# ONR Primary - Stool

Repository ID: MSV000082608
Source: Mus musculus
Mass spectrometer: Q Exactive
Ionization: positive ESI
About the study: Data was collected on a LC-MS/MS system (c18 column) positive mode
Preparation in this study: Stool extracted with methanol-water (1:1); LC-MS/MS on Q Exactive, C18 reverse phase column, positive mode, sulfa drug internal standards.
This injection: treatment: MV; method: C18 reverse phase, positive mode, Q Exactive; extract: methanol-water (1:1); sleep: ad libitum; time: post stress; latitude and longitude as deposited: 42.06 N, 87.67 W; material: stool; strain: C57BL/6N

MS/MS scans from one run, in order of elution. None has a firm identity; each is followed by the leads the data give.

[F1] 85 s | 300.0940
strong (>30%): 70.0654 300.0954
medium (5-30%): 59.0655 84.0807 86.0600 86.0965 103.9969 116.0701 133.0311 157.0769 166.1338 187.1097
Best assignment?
Low-mass fragments fit 116.0701 C5H10NO2+, 86.0965 C5H12N+, 86.0600 C4H8NO+, 84.0807 C5H10N+, 70.0654 C4H8N+. Possible markers: 86.0965 (leucine or isoleucine immonium), 84.0807 (lysine or pipecolate immonium), 70.0654 (proline immonium). Formula: undetermined. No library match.

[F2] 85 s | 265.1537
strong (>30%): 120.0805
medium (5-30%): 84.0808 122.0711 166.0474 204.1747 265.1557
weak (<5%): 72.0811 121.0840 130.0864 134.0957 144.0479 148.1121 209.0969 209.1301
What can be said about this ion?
Likely Phenylalanylvaline, CC(C)C(NC(=O)C(N)Cc1ccccc1)C(=O)O or a close isomer (C14H20N2O3, [M+H]+).
Ranked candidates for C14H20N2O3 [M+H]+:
  86% Phenylalanylvaline, CC(C)C(NC(=O)C(N)Cc1ccccc1)C(=O)O
  14% not listed
Peaks:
  84.0808 = C5H10N+
  120.0805 = C8H10N+
  265.1557 = C14H21N2O3+ (precursor)

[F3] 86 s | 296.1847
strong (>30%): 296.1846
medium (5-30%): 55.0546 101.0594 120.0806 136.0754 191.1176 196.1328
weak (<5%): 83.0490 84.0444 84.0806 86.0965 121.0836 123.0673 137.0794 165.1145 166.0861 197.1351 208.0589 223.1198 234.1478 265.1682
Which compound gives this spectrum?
Best ion formula, uncertain: C16H26NO4+. This scan alone may not settle the call.
Peaks:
  55.0546 = C4H7+
  83.0490 = C5H7O+
  84.0444 = C4H6NO+
  84.0806 = C5H10N+
  101.0594 = C5H9O2+
  120.0806 = C8H10N+
  136.0754 = C8H10NO+
  165.1145 = C10H15NO+•
  166.0861 = C9H12NO2+
  196.1328 = C11H18NO2+
  223.1198 = C12H17NO3+•
  234.1478 = C14H20NO2+ (loss of C2H6O2)
  296.1846 = C16H26NO4+ (precursor)

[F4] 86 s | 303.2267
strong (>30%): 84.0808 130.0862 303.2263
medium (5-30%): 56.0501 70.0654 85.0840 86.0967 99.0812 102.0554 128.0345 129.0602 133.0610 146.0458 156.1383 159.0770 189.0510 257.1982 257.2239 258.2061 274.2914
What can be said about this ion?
C15H31N2O4+; most likely C15H30N2O4 as [M+H]+. No structure assigned. Class: Carboxylic acids and derivatives. This scan alone may not settle the call.
Ranked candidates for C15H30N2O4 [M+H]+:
  11% CCCCCCC(O)CC(=O)NC(CCCCN)C(=O)O (in silico)
  9% 3-hydroxydecanoyl ornithine, CCCCCCCC(O)CC(=O)NC(CCCN)C(=O)O
  80% not listed
Peaks:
  56.0501 = C3H6N+
  70.0654 = C4H8N+
  84.0808 = C5H10N+
  86.0967 = C5H12N+
  99.0812 = C6H11O+
  102.0554 = C4H8NO2+
  128.0345 = C5H6NO3+
  130.0862 = C6H12NO2+
  133.0610 = C4H9N2O3+
  156.1383 = C9H18NO+
  159.0770 = C6H11N2O3+
  258.2061 = C14H28NO3+ (loss of CH3NO)
  303.2263 = C15H31N2O4+ (precursor)

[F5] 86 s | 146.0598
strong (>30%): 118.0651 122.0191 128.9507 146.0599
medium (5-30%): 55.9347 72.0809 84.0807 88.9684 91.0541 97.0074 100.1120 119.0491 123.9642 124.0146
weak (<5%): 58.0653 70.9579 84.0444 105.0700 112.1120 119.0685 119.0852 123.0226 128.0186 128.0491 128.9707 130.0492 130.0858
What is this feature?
Best ion formula, uncertain: C9H8NO+. Much of the strong signal is not assigned to this ion.

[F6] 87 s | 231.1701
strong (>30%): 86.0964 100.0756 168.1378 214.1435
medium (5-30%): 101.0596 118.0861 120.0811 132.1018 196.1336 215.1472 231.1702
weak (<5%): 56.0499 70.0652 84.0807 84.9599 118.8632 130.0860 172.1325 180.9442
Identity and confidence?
[M+H]+ of C11H22N2O3; a weak lead is 2-(5-aminopentanoylamino)-4-methylpentanoic acid, CC(C)CC(NC(=O)CCCCN)C(=O)O or something close to it. Class: Carboxylic acids and derivatives.
Ranked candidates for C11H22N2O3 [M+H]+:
  62% 2-(5-aminopentanoylamino)-4-methylpentanoic acid, CC(C)CC(NC(=O)CCCCN)C(=O)O
  38% not listed
Peaks:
  56.0499 = C3H6N+
  70.0652 = C4H8N+
  84.0807 = C5H10N+
  86.0964 = C5H12N+
  100.0756 = C5H10NO+
  101.0596 = C5H9O2+
  118.0861 = C5H12NO2+
  120.0811 = C8H10N+
  132.1018 = C6H14NO2+ (loss of C5H9NO)
  168.1378 = C10H18NO+ (loss of CH5NO2)
  172.1325 = C9H18NO2+ (loss of C2H5NO)
  196.1336 = C11H18NO2+ (loss of H2O + NH3)
  214.1435 = C11H20NO3+ (loss of NH3)
  231.1702 = C11H23N2O3+ (precursor)

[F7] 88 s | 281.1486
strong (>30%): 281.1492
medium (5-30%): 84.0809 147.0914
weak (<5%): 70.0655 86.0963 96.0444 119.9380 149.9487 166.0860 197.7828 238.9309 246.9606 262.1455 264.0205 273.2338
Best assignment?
Best ion formula, uncertain: C14H21N2O4+. This scan alone may not settle the call.
Peaks:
  70.0655 = C4H8N+
  84.0809 = C5H10N+
  86.0963 = C5H12N+
  96.0444 = C5H6NO+
  147.0914 = C9H11N2+
  166.0860 = C9H12NO2+
  281.1492 = C14H21N2O4+ (precursor)

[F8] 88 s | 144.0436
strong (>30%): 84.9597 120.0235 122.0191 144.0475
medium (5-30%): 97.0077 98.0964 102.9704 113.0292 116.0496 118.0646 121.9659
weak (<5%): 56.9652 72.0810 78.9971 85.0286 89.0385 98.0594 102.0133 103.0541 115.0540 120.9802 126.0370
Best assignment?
Neutral losses: CO to 116.0496. Low-mass fragments fit 116.0496 C8H6N+. Formula: undetermined. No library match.

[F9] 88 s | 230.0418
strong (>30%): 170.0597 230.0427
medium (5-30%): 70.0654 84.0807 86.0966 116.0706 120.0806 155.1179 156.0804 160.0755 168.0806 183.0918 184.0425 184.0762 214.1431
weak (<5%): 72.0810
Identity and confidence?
Best ion formula, uncertain: C10H9NNaO4+. Another ion of the same compound would help confirm this.

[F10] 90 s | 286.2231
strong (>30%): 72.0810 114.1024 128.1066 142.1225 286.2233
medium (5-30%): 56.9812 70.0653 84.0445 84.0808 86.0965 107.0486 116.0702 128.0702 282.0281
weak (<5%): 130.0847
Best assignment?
Best ion formula, uncertain: C13H28N5O2+.
Ranked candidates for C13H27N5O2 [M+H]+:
  16% CC(=O)NC(CC(C)C)C(=O)NCCCCNC(=N)N (in silico)
  84% not listed
Peaks:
  70.0653 = C4H8N+
  72.0810 = C4H10N+
  84.0445 = C4H6NO+
  84.0808 = C5H10N+
  86.0965 = C5H12N+
  107.0486 = C7H7O+
  114.1024 = C5H12N3+
  116.0702 = C5H10NO2+
  128.0702 = C6H10NO2+
  128.1066 = C7H14NO+
  142.1225 = C8H16NO+
  286.2233 = C13H28N5O2+ (precursor)

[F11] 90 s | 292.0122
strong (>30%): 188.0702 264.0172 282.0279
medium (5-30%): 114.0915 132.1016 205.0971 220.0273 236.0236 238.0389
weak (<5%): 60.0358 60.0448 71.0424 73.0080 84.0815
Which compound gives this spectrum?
Neutral losses: CO to 264.0172. Formula: undetermined. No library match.

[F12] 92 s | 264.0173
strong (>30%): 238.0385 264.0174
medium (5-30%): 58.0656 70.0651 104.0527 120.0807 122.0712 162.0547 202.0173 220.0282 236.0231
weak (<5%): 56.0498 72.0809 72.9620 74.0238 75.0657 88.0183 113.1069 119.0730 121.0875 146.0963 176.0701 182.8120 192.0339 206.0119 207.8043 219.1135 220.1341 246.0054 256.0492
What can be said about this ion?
Neutral losses: CO to 236.0231, CO2 to 220.0282. Low-mass fragments fit 74.0238 C2H4NO2+, 70.0651 C4H8N+, 58.0656 C3H8N+, 56.0498 C3H6N+. Possible markers: 70.0651 (proline immonium). Formula: undetermined. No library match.

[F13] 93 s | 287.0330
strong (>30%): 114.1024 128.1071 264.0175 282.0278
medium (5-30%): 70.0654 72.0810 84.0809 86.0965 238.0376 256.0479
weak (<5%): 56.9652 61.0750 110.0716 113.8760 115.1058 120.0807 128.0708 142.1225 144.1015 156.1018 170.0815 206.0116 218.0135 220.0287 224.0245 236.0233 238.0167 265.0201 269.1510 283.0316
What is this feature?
Low-mass fragments fit 86.0965 C5H12N+, 84.0809 C5H10N+, 72.0810 C4H10N+, 70.0654 C4H8N+. Formula: undetermined. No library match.

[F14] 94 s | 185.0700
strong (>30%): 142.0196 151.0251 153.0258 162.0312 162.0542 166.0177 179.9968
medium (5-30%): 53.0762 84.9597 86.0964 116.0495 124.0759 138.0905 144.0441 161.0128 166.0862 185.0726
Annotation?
Low-mass fragments fit 124.0759 C7H10NO+, 116.0495 C8H6N+. Formula: undetermined. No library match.

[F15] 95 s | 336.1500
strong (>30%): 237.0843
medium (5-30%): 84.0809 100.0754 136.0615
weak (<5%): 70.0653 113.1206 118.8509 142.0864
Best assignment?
Low-mass fragments fit 136.0615 C5H6N5+, 100.0754 C5H10NO+, 84.0809 C5H10N+. Possible markers: 136.0615 (protonated adenine). Formula: undetermined. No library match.
